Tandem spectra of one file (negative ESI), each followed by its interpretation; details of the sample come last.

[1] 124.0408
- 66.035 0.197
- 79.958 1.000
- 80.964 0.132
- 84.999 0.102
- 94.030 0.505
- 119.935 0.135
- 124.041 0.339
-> Composition C6H6NO2-; not identified further. This scan alone may not settle the call. Elutes at 1.1 min. CE 40.

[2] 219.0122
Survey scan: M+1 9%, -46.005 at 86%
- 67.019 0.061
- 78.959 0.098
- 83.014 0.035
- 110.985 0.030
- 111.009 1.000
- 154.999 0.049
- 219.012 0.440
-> Ranked ion formulas (unconfirmed): C11H7O3S- (score 0.41, explains 57%). Elutes at 1.1 min. CE 40.

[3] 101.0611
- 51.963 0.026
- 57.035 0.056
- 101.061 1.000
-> Likely formula C5H10O2 ([M-H]-, ion C5H9O2-). This scan alone may not settle the call. (p = 0.71). Elutes at 1.1 min. CE 40.
Candidates for C5H10O2 [M-H]-, with the chance of each: isovalerate, CC(C)CC(=O)O (32%); 2-methylbutanoate, CCC(C)C(=O)O (9%); none of these (59%)
Peaks: 57.035 C3H5O- (loss of C2H4O); 101.061 C5H9O2- (precursor)

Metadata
Sample origin: Mus musculus
Acquired on: Thermo Q Exactive HF hybrid Orbitrap
Strain: C57 (wild-type control for Shank3b)
Material: anterior cingulate cortex
Genotype: wild type
Run details: chromatography: Reversed phase; Thermo Hypersil GOLD aQ (100 x 2.1mm,1.9um); sample source: Anterior Cingulate Cortex; treatment: WT
Data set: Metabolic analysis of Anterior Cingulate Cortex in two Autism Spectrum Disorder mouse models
